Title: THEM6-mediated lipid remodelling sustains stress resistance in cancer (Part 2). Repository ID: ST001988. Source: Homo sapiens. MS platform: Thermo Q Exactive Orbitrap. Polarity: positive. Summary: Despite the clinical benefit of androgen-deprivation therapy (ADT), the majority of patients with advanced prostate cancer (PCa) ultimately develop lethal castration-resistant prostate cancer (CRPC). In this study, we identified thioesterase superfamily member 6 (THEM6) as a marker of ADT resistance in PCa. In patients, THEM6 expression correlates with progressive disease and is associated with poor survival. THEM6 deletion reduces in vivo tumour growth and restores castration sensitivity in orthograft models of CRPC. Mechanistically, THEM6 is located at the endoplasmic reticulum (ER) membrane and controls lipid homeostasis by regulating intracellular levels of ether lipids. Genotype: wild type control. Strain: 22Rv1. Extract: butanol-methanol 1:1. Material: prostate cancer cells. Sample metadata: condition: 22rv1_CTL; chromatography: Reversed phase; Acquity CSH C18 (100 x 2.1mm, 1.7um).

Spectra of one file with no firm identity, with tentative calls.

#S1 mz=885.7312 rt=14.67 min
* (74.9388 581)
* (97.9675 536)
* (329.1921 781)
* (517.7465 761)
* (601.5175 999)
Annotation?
The ion is C54H102KO6+. Another ion of the same compound would help confirm this.

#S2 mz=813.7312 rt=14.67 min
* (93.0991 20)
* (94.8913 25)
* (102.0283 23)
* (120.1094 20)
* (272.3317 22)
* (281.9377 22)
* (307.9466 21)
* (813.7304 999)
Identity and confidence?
The ion is C51H98NaO5+. Another ion of the same compound would help confirm this.

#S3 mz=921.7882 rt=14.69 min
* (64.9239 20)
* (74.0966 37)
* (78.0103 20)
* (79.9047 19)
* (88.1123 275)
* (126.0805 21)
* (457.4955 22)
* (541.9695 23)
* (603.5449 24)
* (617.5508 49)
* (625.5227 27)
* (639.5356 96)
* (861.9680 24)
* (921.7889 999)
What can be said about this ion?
The ion is C58H106NaO6+. Another ion of the same compound would help confirm this.

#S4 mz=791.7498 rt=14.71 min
* (57.0338 455) <C3H5O+>
* (57.0703 526) <C4H9+>
* (69.0701 154) <C5H9+>
* (69.9061 109)
* (71.0856 999) <C5H11+>
* (84.8922 97)
* (85.1015 781) <C6H13+>
* (94.0586 105)
* (94.9245 113)
* (107.9493 107)
* (239.2105 118)
* (391.9352 119)
* (423.4737 135)
* (509.4979 192)
* (535.5049 246)
* (537.5273 152) <C35H69O3+>
* (549.4892 186) <C35H65O4+>
* (563.5403 256) <C37H71O3+>
* (667.0209 130)
Identity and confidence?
Tentative composition C51H99O5+.

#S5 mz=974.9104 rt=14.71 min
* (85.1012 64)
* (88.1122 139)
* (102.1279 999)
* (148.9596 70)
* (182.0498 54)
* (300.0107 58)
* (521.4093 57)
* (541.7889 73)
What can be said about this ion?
Small ions: 102.1279 C6H16N+, 88.1122 C5H14N+, 85.1012 C6H13+. Formula: undetermined. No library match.

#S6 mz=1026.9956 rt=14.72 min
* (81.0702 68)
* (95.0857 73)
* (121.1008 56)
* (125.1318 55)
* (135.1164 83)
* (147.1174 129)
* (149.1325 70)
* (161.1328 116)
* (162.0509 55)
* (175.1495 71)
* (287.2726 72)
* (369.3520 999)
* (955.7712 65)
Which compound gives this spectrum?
Small ions: 161.1328 C12H17+, 149.1325 C11H17+, 147.1174 C11H15+, 135.1164 C10H15+, 121.1008 C9H13+, 95.0857 C7H11+, 81.0702 C6H9+. Formula: undetermined. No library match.

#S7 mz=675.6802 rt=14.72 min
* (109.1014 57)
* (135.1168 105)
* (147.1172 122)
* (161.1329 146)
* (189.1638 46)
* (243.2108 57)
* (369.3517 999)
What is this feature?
Candidate ion formulas, none certain: C49H87+, score 0.71; C44H87N2O2+, score 0.27. The first would be C49H86 as [M+H]+. If C49H87+: peaks explained: 369.3517 C27H45+, 243.2108 C18H27+, 189.1638 C14H21+, 161.1329 C12H17+, 147.1172 C11H15+, 135.1168 C10H15+, 109.1014 C8H13+. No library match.

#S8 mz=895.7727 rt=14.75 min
* (86.9283 14)
* (288.9014 13)
* (347.9915 16)
* (383.1617 15)
* (451.2191 14)
* (544.3768 16) <C31H53NaO6+•>
* (551.3768 17)
* (591.5369 54) <C38H71O4+>
* (599.5050 25) <C39H67O4+>
* (613.5179 75)
* (614.5912 14)
* (625.5209 19)
* (627.5348 24)
* (639.5355 19) <C40H72NaO4+>
* (808.5626 15)
* (895.7742 999) <precursor>
Identity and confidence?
Tentative composition C56H104NaO6+.

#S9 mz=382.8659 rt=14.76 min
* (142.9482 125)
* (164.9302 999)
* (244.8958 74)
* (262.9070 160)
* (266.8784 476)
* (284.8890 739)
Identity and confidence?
Likely inorganic or metal-containing ion.

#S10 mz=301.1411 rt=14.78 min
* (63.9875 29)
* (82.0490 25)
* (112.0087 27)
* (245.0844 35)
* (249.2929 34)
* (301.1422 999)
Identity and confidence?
Tentative composition C16H22NaO4+.

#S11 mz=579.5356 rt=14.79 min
* (57.0703 214) <C4H9+>
* (66.0476 51)
* (71.0857 97) <C5H11+>
* (81.0702 59) <C6H9+>
* (85.1012 114) <C6H13+>
* (95.0855 107) <C7H11+>
* (97.1013 89) <C7H13+>
* (109.1012 95) <C8H13+>
* (156.8807 46)
* (176.8969 52)
* (241.0756 51)
* (579.5350 999) <precursor>
Which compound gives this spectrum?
C37H71O4+; most likely C37H72O5 as [M+H-H2O]+. No structure assigned. Likely class: Glycerolipids.

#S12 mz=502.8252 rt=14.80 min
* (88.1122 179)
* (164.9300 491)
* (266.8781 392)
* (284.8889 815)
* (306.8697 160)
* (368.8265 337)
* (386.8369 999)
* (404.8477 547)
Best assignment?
Likely inorganic or metal-containing ion.

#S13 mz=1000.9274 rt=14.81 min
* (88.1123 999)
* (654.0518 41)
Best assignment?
Tentative composition C64H122NO6+. Likely class: Glycerolipids.

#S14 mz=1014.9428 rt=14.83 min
* (85.1009 43) <C6H13+>
* (102.1279 999)
* (540.5392 43)
* (608.5542 46)
Best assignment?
Tentative composition C65H124NO6+.

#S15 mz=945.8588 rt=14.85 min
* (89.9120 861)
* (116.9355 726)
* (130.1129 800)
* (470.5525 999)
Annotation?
The ion is C59H113N2O6+. Another ion of the same compound would help confirm this. Much of the strong signal is not assigned to this ion.

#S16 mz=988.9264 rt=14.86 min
* (85.1012 83) <C6H13+>
* (102.1279 999)
Best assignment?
Tentative composition C63H122NO6+. Likely class: Glycerolipids.

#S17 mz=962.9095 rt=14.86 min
* (74.0964 62)
* (85.1012 73) <C6H13+>
* (102.1279 999)
Annotation?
Tentative composition C61H120NO6+. This scan alone may not settle the call.

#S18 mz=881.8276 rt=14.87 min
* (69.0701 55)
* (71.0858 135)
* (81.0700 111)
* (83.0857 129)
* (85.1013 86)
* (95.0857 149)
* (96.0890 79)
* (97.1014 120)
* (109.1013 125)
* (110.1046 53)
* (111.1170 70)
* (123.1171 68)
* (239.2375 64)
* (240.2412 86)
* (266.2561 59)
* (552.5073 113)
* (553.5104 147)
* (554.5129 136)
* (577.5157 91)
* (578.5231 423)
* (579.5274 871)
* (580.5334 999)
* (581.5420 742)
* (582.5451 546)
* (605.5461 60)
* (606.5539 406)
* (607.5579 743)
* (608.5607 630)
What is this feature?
Small ions: 123.1171 C9H15+, 111.1170 C8H15+, 109.1013 C8H13+, 97.1014 C7H13+, 95.0857 C7H11+, 85.1013 C6H13+, 83.0857 C6H11+, 81.0700 C6H9+, 71.0858 C5H11+, 69.0701 C5H9+. Formula: undetermined. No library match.

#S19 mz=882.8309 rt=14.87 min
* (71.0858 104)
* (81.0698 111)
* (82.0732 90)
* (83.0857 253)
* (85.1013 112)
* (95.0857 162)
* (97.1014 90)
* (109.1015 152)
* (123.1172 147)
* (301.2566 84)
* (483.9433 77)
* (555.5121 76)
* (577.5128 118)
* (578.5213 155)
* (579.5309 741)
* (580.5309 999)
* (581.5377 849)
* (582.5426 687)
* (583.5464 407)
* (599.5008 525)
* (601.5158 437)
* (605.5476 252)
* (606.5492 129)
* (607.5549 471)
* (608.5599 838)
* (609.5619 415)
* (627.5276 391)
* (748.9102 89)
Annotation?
Small ions: 123.1172 C9H15+, 109.1015 C8H13+, 97.1014 C7H13+, 95.0857 C7H11+, 85.1013 C6H13+, 83.0857 C6H11+, 81.0698 C6H9+, 71.0858 C5H11+. Formula: undetermined. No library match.
